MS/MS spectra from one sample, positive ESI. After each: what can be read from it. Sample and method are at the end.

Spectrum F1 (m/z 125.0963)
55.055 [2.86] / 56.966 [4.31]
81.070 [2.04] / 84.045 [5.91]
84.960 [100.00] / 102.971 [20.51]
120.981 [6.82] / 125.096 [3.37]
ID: Ion formula probably C8H13O+. A better scan would help confirm this. Much of the strong signal is not assigned to this ion. RT = 184 s

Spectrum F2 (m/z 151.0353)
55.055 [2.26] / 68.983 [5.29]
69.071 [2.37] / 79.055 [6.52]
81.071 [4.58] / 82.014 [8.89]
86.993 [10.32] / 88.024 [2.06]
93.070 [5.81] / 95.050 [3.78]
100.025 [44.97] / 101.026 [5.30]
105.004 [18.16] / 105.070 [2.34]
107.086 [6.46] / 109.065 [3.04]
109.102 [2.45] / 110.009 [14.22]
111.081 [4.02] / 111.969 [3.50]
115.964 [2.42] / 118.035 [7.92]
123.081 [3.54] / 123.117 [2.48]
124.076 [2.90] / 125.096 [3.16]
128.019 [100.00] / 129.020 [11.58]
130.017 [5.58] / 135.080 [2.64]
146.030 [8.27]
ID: Reads as magnesium adduct ion (MgC5H7N2O2+). (p = 0.79). RT = 182 s

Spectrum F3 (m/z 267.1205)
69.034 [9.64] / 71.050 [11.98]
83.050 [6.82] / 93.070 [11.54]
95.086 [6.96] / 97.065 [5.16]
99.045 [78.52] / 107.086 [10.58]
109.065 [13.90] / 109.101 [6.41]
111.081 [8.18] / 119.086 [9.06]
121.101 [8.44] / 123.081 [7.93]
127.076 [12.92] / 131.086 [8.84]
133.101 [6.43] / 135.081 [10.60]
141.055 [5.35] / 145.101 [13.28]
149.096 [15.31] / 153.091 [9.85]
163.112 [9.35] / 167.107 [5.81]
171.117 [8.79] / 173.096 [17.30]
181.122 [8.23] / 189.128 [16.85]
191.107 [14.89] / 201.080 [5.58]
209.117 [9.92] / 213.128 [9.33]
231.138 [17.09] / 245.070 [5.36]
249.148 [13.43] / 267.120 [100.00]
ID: Ion formula probably C12H20NaO5+. (p = 0.56). RT = 187 s.
Assigned peaks: 267.120 C12H20NaO5+ (precursor); 209.117 C12H17O3+ loss of H3NaO2; 191.107 C12H15O2+ loss of H5NaO3; 181.122 C11H17O2+ loss of CH3NaO3; 173.096 C12H13O+ loss of H7NaO4; 167.107 C10H15O2+; 163.112 C11H15O+; 153.091 C9H13O2+; 149.096 C10H13O+; 145.101 C11H13+; 141.055 C7H9O3+; 135.081 C9H11O+; 133.101 C10H13+; 131.086 C10H11+; 127.076 C7H11O2+; 123.081 C8H11O+; 121.101 C9H13+; 119.086 C9H11+; 111.081 C7H11O+; 109.101 C8H13+; 109.065 C7H9O+; 107.086 C8H11+; 99.045 C5H7O2+; 97.065 C6H9O+; 95.086 C7H11+; 93.070 C7H9+; 83.050 C5H7O+; 71.050 C4H7O+; 69.034 C4H5O+

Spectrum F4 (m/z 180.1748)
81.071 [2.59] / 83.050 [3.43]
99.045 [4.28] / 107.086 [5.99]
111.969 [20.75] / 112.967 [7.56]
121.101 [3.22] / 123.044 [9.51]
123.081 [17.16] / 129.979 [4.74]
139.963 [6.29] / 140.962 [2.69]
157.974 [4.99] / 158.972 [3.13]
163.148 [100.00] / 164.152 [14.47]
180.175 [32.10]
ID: Composition C12H22N+; not identified further. A better scan would help confirm this. (p = 0.98). RT = 184 s.
Assigned peaks: 180.175 C12H22N+ (precursor); 163.148 C12H19+ loss of NH3; 107.086 C8H11+ loss of C4H11N

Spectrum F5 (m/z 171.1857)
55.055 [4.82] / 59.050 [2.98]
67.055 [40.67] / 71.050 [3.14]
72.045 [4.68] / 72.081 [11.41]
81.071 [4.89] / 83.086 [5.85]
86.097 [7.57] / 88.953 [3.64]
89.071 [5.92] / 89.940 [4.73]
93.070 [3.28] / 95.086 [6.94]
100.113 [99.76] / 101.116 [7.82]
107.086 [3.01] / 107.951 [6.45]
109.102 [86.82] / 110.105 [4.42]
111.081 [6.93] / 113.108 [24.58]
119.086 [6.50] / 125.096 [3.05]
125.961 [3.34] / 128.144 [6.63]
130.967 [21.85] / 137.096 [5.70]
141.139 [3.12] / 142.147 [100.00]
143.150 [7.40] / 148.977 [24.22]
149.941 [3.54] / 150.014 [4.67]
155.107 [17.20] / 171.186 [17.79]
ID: C10H23N2+; most likely C10H22N2 as [M+H]+. No structure assigned. (p = 0.85). RT = 186 s.
Assigned peaks: 171.186 C10H23N2+ (precursor); 128.144 C8H18N+ loss of C2H5N; 113.108 C6H13N2+ loss of C4H10; 100.113 C6H14N+ loss of C4H9N; 86.097 C5H12N+ loss of C5H11N; 83.086 C6H11+ loss of C4H12N2; 81.071 C6H9+ loss of C4H14N2; 72.081 C4H10N+ loss of C6H13N; 67.055 C5H7+; 55.055 C4H7+

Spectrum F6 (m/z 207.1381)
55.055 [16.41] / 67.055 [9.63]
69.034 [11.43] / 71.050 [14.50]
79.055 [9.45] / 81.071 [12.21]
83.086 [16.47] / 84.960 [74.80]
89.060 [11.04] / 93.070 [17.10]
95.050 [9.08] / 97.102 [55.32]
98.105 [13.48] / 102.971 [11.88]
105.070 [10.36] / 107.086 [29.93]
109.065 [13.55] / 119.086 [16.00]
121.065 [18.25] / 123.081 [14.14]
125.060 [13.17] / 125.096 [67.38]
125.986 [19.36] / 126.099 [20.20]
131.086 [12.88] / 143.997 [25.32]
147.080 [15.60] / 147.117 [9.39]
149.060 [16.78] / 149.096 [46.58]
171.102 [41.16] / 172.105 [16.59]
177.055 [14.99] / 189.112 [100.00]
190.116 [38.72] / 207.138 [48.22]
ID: C13H19O2+; most likely C13H18O2 as [M+H]+. No structure assigned. (p = 0.74). RT = 183 s.
Assigned peaks: 207.138 C13H19O2+ (precursor); 149.096 C10H13O+ loss of C3H6O; 149.060 C9H9O2+ loss of C4H10; 147.117 C11H15+ loss of C2H4O2; 147.080 C10H11O+ loss of C3H8O; 131.086 C10H11+ loss of C3H8O2; 125.096 C8H13O+ loss of C5H6O; 125.060 C7H9O2+ loss of C6H10; 123.081 C8H11O+ loss of C5H8O; 121.065 C8H9O+ loss of C5H10O; 119.086 C9H11+ loss of C4H8O2; 109.065 C7H9O+ loss of C6H10O; 107.086 C8H11+; 105.070 C8H9+; 97.102 C7H13+; 95.050 C6H7O+; 93.070 C7H9+; 83.086 C6H11+; 81.071 C6H9+; 79.055 C6H7+; 71.050 C4H7O+; 69.034 C4H5O+; 67.055 C5H7+; 55.055 C4H7+
Candidates for C13H18O2 [M+H]+, with the chance of each: CC1=CCC2(O1)C(C)=CC(=O)CC2(C)C 0.13; 3,5,5-trimethyl-4-[(E)-3-oxobut-1-enyl]cyclohex-2-en-1-one, CC(=O)C=CC1C(C)=CC(=O)CC1(C)C 0.06; 4-Oxo-b-ionone, CC(=O)C=CC1=C(C)C(=O)CCC1(C)C 0.04; 6-Methyl-6-(5-methyl-2-furanyl)-3-hepten-2-one, CC(=O)C=CCC(C)(C)c1ccc(C)o1 0.04; something else 0.73

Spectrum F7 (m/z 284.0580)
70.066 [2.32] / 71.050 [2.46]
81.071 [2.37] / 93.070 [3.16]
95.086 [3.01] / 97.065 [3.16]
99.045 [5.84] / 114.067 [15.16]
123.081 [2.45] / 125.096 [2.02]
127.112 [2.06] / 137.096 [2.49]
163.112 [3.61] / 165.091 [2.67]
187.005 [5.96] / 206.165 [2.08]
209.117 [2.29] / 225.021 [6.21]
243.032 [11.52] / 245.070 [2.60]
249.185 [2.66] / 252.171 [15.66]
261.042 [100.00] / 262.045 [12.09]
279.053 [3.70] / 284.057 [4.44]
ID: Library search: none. Formula: undetermined. Low-mass fragments fit 99.045 C5H7O2+. RT = 184 s

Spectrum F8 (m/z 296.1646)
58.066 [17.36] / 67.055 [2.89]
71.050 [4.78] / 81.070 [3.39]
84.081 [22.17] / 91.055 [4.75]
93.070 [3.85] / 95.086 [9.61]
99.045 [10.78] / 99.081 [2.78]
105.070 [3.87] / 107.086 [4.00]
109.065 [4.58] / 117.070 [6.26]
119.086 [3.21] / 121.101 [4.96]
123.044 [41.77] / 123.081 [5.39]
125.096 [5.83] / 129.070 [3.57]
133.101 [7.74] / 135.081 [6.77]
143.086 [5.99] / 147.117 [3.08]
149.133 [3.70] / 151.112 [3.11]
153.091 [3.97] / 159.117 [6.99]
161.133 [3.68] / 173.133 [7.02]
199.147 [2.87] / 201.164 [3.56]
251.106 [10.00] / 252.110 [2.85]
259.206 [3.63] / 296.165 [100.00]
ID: C19H22NO2+; most likely C19H21NO2 as [M+H]+. No structure assigned. Class: Benzoxepines. (p = 0.83). RT = 184 s.
Assigned peaks: 296.165 C19H22NO2+ (precursor); 251.106 C17H15O2+ loss of C2H7N; 173.133 C13H17+; 161.133 C12H17+; 159.117 C12H15+; 153.091 C9H13O2+; 151.112 C10H15O+; 149.133 C11H17+; 147.117 C11H15+; 143.086 C11H11+; 135.081 C9H11O+; 133.101 C10H13+; 129.070 C10H9+; 125.096 C8H13O+; 123.081 C8H11O+; 123.044 C7H7O2+; 121.101 C9H13+; 119.086 C9H11+; 117.070 C9H9+; 109.065 C7H9O+; 107.086 C8H11+; 105.070 C8H9+; 99.081 C6H11O+; 99.045 C5H7O2+; 95.086 C7H11+; 93.070 C7H9+; 91.055 C7H7+; 84.081 C5H10N+; 81.070 C6H9+; 71.050 C4H7O+; 67.055 C5H7+; 58.066 C3H8N+
Candidates for C19H21NO2 [M+H]+, with the chance of each: 2-hydroxydoxepin, CN(C)CCC=C1c2ccccc2COc2ccc(O)cc21 0.45; CN(C)CCC=C1c2ccccc2COc2c(O)cccc21 0.20; CN(C)CCC=C1c2ccccc2COc2cc(O)ccc21 0.10; something else 0.25

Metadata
Organism or sample type: Homo sapiens
Mass spectrometer: Q Exactive
Study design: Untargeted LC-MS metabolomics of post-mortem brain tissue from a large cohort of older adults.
Material: brain tissue
Dataset: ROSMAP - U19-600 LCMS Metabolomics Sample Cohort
Keywords: brain
Accession: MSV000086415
